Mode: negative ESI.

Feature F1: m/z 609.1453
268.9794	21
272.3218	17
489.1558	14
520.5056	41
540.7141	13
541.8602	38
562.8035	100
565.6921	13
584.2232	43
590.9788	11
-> Tentative composition C27H29O16-. Some main peaks are unassigned, so the spectrum may be mixed. RT = 360 s CE 35.

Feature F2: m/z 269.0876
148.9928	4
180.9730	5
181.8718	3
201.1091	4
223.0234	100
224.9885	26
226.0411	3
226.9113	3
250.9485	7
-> Tentative composition C9H17O9-. Another ion of the same compound would help confirm this. Some main peaks are unassigned, so the spectrum may be mixed. RT = 366 s CE 35.

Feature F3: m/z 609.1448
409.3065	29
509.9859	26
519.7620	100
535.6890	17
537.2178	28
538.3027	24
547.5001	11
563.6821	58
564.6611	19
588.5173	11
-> Tentative composition C27H29O16-. Some main peaks are unassigned, so the spectrum may be mixed. RT = 339 s CE 35.

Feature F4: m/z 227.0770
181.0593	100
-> Tentative composition C7H15O8-. This scan alone may not settle the call. Some main peaks are unassigned, so the spectrum may be mixed. The spectrum may be mixed. RT = 386 s CE 35.

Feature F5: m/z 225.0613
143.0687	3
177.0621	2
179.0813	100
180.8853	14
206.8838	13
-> Tentative composition C7H13O8-. This scan alone may not settle the call. Some main peaks are unassigned, so the spectrum may be mixed. The spectrum may be mixed. RT = 360 s CE 35.

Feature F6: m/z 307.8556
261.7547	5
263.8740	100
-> Reads as inorganic or metal-containing ion. Estimated probability 0.65. RT = 384 s CE 35.

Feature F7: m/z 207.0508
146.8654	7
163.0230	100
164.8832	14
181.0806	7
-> Tentative composition C7H11O7-. Some main peaks are unassigned, so the spectrum may be mixed. RT = 372 s CE 35.

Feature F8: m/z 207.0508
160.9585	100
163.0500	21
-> Tentative composition C7H11O7-. This scan alone may not settle the call. Some main peaks are unassigned, so the spectrum may be mixed. The spectrum may be mixed. RT = 350 s CE 35.

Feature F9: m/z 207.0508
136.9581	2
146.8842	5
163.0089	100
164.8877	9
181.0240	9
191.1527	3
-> Tentative composition C7H11O7-. Some main peaks are unassigned, so the spectrum may be mixed. The spectrum may be mixed. RT = 368 s CE 35.

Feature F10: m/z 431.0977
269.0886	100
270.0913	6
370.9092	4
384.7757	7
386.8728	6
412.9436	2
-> Tentative composition C21H19O10-. RT = 342 s CE 35.

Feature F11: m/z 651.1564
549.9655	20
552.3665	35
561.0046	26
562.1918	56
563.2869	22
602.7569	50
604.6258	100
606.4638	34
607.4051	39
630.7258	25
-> Tentative composition C29H31O17-. Another ion of the same compound would help confirm this. Some main peaks are unassigned, so the spectrum may be mixed. RT = 365 s CE 35.

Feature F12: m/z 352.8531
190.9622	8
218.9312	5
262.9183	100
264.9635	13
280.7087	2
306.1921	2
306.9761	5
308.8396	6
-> Reads as inorganic or metal-containing ion. This scan alone may not settle the call. Estimated probability 0.78. RT = 356 s CE 35.

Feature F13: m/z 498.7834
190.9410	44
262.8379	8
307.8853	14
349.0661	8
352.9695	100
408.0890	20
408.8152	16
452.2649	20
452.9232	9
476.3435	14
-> Reads as inorganic or metal-containing ion. Estimated probability 0.65. RT = 341 s CE 35.

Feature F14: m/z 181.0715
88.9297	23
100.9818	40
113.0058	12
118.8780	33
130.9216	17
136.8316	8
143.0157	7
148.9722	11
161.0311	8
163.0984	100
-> Tentative composition C6H13O6-. Some main peaks are unassigned, so the spectrum may be mixed. The spectrum may be mixed. RT = 387 s CE 35.

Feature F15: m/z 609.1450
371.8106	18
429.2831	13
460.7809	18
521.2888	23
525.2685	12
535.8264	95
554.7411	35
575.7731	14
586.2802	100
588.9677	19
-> Tentative composition C27H29O16-. This scan alone may not settle the call. Some main peaks are unassigned, so the spectrum may be mixed. RT = 357 s CE 35.

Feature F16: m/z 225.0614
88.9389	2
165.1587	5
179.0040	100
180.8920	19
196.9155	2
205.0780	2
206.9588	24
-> Ion formula C7H13O8-; adduct and structure open. This scan alone may not settle the call. Some main peaks are unassigned, so the spectrum may be mixed. RT = 357 s CE 35.

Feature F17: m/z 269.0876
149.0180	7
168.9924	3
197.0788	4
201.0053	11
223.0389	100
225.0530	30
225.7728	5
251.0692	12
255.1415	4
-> Ion formula C9H17O9-; adduct and structure open. This scan alone may not settle the call. Some main peaks are unassigned, so the spectrum may be mixed. RT = 368 s CE 35.

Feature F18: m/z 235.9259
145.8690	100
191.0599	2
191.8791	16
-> Reads as inorganic or metal-containing ion. Estimated probability 0.65. RT = 359 s CE 35.

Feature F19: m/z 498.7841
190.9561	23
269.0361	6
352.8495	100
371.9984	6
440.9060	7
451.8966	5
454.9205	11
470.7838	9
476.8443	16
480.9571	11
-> Reads as inorganic or metal-containing ion. Estimated probability 0.65. RT = 375 s CE 35.

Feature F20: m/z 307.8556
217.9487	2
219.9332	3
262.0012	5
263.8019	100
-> Reads as inorganic or metal-containing ion. Estimated probability 0.65. RT = 345 s CE 35.

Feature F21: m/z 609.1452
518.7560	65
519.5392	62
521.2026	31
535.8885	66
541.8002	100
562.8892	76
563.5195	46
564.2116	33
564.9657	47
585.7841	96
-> Tentative composition C27H29O16-. Some main peaks are unassigned, so the spectrum may be mixed. RT = 354 s CE 35.

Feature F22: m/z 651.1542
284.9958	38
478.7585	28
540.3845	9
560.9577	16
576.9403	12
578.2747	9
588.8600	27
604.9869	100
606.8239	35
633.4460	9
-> Tentative composition C29H31O17-. Another ion of the same compound would help confirm this. Some main peaks are unassigned, so the spectrum may be mixed. RT = 362 s CE 35.

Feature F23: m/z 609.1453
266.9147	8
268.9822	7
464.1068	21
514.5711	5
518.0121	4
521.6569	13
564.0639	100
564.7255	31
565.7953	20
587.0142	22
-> Tentative composition C27H29O16-. Some main peaks are unassigned, so the spectrum may be mixed. RT = 340 s CE 35.

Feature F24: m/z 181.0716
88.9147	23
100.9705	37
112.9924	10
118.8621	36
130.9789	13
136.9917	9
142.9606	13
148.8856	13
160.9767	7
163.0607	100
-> [M-H]- of C6H14O6; a weak lead is Mannitol, OCC(O)C(O)C(O)C(O)CO or something close to it. Some main peaks are unassigned, so the spectrum may be mixed. The spectrum may be mixed. RT = 381 s CE 35.

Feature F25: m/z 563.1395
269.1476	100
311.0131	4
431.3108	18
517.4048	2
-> Tentative composition C26H27O14-. Another ion of the same compound would help confirm this. Some main peaks are unassigned, so the spectrum may be mixed. The spectrum may be mixed. RT = 382 s CE 35.

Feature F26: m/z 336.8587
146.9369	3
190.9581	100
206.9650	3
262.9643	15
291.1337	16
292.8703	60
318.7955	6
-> Reads as inorganic or metal-containing ion. Estimated probability 0.65. RT = 366 s CE 35.

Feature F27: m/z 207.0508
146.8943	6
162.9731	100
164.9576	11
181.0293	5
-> Tentative composition C7H11O7-. This scan alone may not settle the call. Some main peaks are unassigned, so the spectrum may be mixed. The spectrum may be mixed. RT = 374 s CE 35.

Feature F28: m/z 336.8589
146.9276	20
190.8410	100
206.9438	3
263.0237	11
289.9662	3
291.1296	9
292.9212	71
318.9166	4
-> Reads as inorganic or metal-containing ion. Estimated probability 0.65. RT = 363 s CE 35.

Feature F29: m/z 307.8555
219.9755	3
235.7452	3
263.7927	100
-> Reads as inorganic or metal-containing ion. Estimated probability 0.65. RT = 351 s CE 35.

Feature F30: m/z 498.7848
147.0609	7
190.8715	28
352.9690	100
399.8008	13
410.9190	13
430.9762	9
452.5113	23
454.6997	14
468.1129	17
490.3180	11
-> Reads as inorganic or metal-containing ion. Estimated probability 0.65. RT = 371 s CE 35.

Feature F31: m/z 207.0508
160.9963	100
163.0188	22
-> Ion formula C7H11O7-; adduct and structure open. This scan alone may not settle the call. Some main peaks are unassigned, so the spectrum may be mixed. The spectrum may be mixed. RT = 387 s CE 35.

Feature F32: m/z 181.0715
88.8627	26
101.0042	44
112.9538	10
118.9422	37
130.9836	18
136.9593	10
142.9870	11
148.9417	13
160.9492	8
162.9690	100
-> Tentative composition C6H13O6-. Some main peaks are unassigned, so the spectrum may be mixed. The spectrum may be mixed. RT = 347 s CE 35.

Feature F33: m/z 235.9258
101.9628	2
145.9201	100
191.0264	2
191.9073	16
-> Reads as inorganic or metal-containing ion. Estimated probability 0.65. The spectrum may be mixed. RT = 356 s CE 35.

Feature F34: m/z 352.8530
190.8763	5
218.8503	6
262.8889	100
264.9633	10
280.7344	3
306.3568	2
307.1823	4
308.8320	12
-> Reads as inorganic or metal-containing ion. Estimated probability 0.65. RT = 353 s CE 35.

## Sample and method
Listed for the study as a whole: Petroselinum crispum, blank sample
Mass spectrometer: LTQ-FT (Thermo Fisher Scientific)
Sample: organism: Petroselinum crispum; treatment: cultivation shelf grown, 34S labeled; cultivar: Paramount; tissue: root
Title: LC-MS analysis of parsley
